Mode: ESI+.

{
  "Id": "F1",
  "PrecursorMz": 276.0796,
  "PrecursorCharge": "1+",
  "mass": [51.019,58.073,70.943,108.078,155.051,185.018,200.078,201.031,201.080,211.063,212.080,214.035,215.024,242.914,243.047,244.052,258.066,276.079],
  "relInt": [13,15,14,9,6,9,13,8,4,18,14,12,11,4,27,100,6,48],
  "ann": ["","","","","C8H11OS+ loss of C5H3N3O","","","","","","C12H10N3O+ loss of CH4OS","","","","","C12H10N3OS+ loss of CH4O","C13H12N3OS+ loss of H2O","C13H14N3O2S+ (precursor)"]
}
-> [M+H]+ of C13H13N3O2S; best candidate, uncertain: Collismycin A, COc1cc(-c2ccccn2)nc(C=NO)c1SC. Likely class: Pyridines and derivatives. A better scan would help confirm this. It comes off at 25.8 min.
Possible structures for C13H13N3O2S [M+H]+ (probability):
  Collismycin A, COc1cc(-c2ccccn2)nc(C=NO)c1SC (0.63)
  none of these (0.37)

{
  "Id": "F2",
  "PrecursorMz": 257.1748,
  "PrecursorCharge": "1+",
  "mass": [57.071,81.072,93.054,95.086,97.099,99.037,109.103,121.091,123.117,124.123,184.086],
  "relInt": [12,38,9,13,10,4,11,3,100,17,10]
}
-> Ranked ion formulas (unconfirmed): C14H25O4+, score 0.70; C15H21N4+, score 0.12. If right, neutral C14H24O4, [M+H]+. Under C14H25O4+: fragment formulas: 123.117 C9H15+, 109.103 C8H13+, 97.099 C7H13+, 95.086 C7H11+, 93.054 C3H9O3+, 81.072 C6H9+, 57.071 C4H9+. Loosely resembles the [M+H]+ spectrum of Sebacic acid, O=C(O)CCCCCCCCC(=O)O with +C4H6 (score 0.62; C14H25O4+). It comes off at 25.8 min.

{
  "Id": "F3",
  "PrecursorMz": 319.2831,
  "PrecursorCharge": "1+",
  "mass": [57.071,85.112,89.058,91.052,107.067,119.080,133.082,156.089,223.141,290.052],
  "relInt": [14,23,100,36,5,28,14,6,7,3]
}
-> Low-mass fragments fit 89.058 C4H9O2+, 57.071 C4H9+. Possible markers: 89.058 (polyethylene glycol unit). Ranked ion formulas (unconfirmed): C18H39O4+, score 0.28. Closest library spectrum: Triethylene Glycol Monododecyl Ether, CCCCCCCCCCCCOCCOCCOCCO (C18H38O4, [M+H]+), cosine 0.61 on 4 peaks; too weak to name it. It comes off at 25.8 min.

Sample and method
Organism or sample type: Streptomyces sp.
Mass spectrometer: 6530A Q-TOF LC/MS
Study design: Extracts of environmental Streptomyces and Nocardia actinobacterial isolates from Mexico were profiled by LC-MS/MS for natural products discovery. The design is a survey of isolates without treatment groups.
Latitude and longitude as deposited: 26.59 N, 102.03 W
Project: Mexican Actinobacterial Isolates
MassIVE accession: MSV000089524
